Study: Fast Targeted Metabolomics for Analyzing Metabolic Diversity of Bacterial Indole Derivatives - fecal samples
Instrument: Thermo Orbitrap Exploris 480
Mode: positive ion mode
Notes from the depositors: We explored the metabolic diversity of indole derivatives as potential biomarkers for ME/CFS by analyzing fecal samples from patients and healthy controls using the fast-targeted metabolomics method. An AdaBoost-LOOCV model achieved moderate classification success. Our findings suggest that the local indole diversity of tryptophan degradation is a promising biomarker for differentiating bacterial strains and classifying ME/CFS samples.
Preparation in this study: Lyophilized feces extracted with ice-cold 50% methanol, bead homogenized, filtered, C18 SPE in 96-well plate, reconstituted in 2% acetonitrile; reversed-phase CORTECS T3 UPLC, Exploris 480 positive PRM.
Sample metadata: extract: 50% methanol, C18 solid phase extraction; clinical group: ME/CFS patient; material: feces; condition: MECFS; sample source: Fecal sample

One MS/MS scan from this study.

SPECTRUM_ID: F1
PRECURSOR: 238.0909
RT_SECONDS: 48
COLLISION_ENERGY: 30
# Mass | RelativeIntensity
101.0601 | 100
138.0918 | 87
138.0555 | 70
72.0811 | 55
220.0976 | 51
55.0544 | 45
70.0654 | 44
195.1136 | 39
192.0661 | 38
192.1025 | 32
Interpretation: Best ion formula, uncertain: C11H13N2O4+. The selected precursor is its M+1 isotope peak.
